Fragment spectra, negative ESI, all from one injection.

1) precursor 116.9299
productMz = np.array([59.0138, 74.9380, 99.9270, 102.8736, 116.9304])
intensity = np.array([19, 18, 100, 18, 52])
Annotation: Reads as inorganic or metal-containing ion. Confidence 0.65. Observed at 1042 s. CE 53.

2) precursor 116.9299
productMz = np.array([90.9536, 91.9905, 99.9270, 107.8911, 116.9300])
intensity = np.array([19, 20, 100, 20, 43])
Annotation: Reads as inorganic or metal-containing ion. Confidence 0.65. Observed at 1277 s. CE 53.

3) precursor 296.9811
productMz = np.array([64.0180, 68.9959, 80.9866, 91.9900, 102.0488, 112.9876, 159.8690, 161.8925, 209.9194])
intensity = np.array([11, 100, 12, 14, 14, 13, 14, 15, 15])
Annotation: Tentative composition C5H4F6NaO6-. This ion alone may not settle the call. Observed at 1254 s. CE 53.

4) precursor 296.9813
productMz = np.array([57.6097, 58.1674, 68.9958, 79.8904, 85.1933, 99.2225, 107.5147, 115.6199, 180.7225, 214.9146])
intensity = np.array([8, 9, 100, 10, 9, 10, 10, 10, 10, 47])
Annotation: Ion formula C5H4F6NaO6-; adduct and structure open. This ion alone may not settle the call. Confidence 0.94. Observed at 875 s. CE 53.

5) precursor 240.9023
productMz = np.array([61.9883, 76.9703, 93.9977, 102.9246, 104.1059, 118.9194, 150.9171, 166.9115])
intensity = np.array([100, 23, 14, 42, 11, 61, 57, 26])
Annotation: Reads as inorganic or metal-containing ion. Confidence 0.80. Observed at 1216 s. CE 53.

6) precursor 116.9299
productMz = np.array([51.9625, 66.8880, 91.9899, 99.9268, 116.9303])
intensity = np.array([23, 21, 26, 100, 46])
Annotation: Reads as inorganic or metal-containing ion. Confidence 0.65. Observed at 1145 s. CE 53.

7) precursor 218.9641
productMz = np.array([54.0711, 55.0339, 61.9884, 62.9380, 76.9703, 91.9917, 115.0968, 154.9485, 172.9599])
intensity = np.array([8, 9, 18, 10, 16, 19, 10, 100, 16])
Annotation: Precursor loses CH2O2 to 172.9599, CH2O2 + H2O to 154.9485. No confident formula. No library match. Observed at 1235 s. CE 53.

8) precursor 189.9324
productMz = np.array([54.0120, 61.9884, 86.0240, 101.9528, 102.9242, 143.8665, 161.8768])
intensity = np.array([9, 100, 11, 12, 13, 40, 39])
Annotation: Reads as inorganic or metal-containing ion. Confidence 0.80. The spectrum may be mixed. Observed at 866 s. CE 53.

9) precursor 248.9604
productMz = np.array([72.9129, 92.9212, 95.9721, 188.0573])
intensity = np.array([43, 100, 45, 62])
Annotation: Reads as inorganic or metal-containing ion. Confidence 0.65. Observed at 872 s. CE 53.

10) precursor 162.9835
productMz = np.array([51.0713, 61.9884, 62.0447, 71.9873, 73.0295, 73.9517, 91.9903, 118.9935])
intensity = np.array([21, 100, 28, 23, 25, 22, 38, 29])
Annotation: No confident formula. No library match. The spectrum may be mixed. Observed at 904 s. CE 53.

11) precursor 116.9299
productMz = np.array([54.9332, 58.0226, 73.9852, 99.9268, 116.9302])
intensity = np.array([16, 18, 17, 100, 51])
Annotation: Reads as inorganic or metal-containing ion. Confidence 0.65. Observed at 1402 s. CE 53.

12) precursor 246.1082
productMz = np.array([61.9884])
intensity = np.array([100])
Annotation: Tentative composition C9H16N3O5-. Confidence 0.84. The spectrum may be mixed. Observed at 990 s. CE 53.

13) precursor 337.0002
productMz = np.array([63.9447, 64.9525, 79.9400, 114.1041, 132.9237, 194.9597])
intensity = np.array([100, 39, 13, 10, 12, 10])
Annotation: Reads as inorganic or metal-containing ion. Confidence 0.65. Observed at 917 s. CE 53.

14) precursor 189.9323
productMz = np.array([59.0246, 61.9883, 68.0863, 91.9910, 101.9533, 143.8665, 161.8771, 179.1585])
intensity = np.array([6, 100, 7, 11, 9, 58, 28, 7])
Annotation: Reads as inorganic or metal-containing ion. Confidence 0.80. The spectrum may be mixed. Observed at 930 s. CE 53.

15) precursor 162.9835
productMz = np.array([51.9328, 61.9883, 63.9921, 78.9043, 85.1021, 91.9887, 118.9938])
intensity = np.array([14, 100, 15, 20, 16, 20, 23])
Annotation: No confident formula. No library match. The spectrum may be mixed. Observed at 1151 s. CE 53.

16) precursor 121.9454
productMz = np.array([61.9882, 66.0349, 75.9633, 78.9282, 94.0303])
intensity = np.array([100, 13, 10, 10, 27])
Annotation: No confident formula. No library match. Observed at 1319 s. CE 53.

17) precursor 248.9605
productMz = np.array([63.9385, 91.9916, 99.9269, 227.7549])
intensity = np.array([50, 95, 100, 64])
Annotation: Reads as inorganic or metal-containing ion. Confidence 0.65. Observed at 1184 s. CE 53.

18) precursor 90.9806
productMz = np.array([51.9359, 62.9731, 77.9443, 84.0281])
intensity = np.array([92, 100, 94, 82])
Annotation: Reads as inorganic or metal-containing ion. Confidence 0.65. The spectrum may be mixed. Observed at 1261 s. CE 53.

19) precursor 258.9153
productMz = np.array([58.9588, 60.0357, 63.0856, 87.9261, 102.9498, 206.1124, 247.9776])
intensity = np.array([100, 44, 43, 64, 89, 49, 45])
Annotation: Reads as inorganic or metal-containing ion. Confidence 0.65. Observed at 958 s. CE 53.

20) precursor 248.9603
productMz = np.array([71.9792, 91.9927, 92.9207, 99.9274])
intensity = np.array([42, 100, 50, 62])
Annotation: Reads as inorganic or metal-containing ion. Confidence 0.80. The spectrum may be mixed. Observed at 927 s. CE 53.

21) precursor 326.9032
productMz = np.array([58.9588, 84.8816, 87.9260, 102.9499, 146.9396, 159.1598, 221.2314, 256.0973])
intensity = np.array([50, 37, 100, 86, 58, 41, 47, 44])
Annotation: Reads as inorganic or metal-containing ion. Confidence 0.65. Observed at 879 s. CE 53.

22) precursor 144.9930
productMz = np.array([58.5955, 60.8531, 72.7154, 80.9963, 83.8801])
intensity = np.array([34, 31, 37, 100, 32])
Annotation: Tentative composition C8HO3-. A better scan would help confirm this. Some main peaks are unassigned, so the spectrum may be mixed. Observed at 1395 s. CE 53.

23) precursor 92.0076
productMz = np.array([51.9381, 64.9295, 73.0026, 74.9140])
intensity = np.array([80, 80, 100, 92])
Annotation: Reads as inorganic or metal-containing ion. Confidence 0.65. Observed at 1353 s. CE 53.

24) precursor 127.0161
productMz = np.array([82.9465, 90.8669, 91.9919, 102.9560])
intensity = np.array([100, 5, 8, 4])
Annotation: Reads as inorganic or metal-containing ion. Confidence 0.65. The spectrum may be mixed. Observed at 1154 s. CE 53.

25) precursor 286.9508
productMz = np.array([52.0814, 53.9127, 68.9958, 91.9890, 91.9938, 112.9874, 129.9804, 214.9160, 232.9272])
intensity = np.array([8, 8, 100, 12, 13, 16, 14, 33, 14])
ion = ["", "", "CH2NaO2-", "", "", "C4HO4-", "", "", ""]
Annotation: Tentative composition C4H8NaO9S2-. This ion alone may not settle the call. Confidence 0.51. Observed at 965 s. CE 53.

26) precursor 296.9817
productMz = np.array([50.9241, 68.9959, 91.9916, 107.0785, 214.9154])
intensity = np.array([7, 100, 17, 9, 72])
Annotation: Tentative composition C5H4F6NaO6-. This ion alone may not settle the call. Confidence 0.69. Observed at 824 s. CE 53.

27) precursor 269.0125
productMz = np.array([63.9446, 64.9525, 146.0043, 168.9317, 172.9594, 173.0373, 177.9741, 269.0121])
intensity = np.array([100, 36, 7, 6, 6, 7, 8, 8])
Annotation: Reads as inorganic or metal-containing ion. Confidence 0.80. Observed at 910 s. CE 53.

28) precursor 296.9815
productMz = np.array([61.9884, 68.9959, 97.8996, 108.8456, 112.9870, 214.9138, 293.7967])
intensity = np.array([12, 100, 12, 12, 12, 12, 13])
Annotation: Tentative composition C5H4F6NaO6-. This ion alone may not settle the call. Confidence 0.70. Observed at 1334 s. CE 53.

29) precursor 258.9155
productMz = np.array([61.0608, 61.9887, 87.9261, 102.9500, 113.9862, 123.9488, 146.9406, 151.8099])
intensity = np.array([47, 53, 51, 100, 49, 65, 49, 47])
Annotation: Reads as inorganic or metal-containing ion. Confidence 0.65. Observed at 1216 s. CE 53.

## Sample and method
Mass spectrometer: Thermo Q Exactive Orbitrap
Run details: run type: blank
Project: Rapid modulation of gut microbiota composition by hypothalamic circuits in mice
